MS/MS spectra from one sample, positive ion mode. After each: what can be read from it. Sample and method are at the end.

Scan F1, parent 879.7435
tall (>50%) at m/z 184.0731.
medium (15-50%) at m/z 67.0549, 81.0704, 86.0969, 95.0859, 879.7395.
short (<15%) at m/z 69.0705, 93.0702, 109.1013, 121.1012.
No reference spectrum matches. Formula: undetermined. Low-mass fragments fit 121.1012 C9H13+, 109.1013 C8H13+, 95.0859 C7H11+, 93.0702 C7H9+, 86.0969 C5H12N+, 81.0704 C6H9+, 69.0705 C5H9+. Eluted at 16.8 min.

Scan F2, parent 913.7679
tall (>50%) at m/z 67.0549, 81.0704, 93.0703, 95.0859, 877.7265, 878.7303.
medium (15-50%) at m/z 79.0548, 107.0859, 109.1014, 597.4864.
Best ion formula, uncertain: C57H102NO7+. Eluted at 16.4 min.

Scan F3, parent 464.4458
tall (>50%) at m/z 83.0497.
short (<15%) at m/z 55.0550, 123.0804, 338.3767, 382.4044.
Best ion formula, uncertain: C30H58NO2+. This ion alone may not settle the call. (p = 0.53). Eluted at 15.7 min.
Fragment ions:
55.0550 = C4H7+
83.0497 = C5H7O+
123.0804 = C8H11O+
382.4044 = C25H52NO+ (C5H6O lost)

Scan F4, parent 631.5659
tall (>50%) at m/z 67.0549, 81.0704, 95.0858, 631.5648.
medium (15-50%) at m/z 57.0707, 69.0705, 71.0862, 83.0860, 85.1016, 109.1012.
Best ion formula, uncertain: C41H75O4+. Eluted at 14.7 min.
Fragment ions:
57.0707 = C4H9+
67.0549 = C5H7+
69.0705 = C5H9+
71.0862 = C5H11+
81.0704 = C6H9+
83.0860 = C6H11+
85.1016 = C6H13+
95.0858 = C7H11+
109.1012 = C8H13+
631.5648 = precursor

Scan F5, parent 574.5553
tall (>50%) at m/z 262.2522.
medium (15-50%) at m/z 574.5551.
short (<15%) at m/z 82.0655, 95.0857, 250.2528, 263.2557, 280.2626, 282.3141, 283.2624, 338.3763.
Composition C38H72NO2+; not identified further. Eluted at 15.6 min.

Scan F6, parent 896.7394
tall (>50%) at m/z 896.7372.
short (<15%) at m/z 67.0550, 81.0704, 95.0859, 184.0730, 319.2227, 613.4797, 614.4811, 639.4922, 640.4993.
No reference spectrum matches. Formula: undetermined. Low-mass fragments fit 95.0859 C7H11+, 81.0704 C6H9+. Eluted at 17.0 min.

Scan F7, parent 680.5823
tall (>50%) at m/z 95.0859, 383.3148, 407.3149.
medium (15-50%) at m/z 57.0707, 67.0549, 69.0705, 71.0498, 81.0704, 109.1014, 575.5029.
Composition C41H78NO6+; not identified further. Likely class: Glycerolipids. (p = 1.00). Eluted at 16.3 min.
Fragment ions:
57.0707 = C4H9+
67.0549 = C5H7+
69.0705 = C5H9+
71.0498 = C4H7O+
81.0704 = C6H9+
95.0859 = C7H11+
109.1014 = C8H13+
575.5029 = C37H67O4+

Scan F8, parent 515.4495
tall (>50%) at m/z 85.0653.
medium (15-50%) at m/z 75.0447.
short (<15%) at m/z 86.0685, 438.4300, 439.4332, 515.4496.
Best ion formula, uncertain: C30H60NO5+. The selected precursor is its M+1 isotope peak. (p = 0.64). Eluted at 15.1 min.

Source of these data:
Organism: Homo sapiens
Mass spectrometer: Q-Exactive MS
Study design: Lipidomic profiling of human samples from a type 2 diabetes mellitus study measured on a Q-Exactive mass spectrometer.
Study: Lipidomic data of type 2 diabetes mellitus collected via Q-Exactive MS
Tags: metabolomics
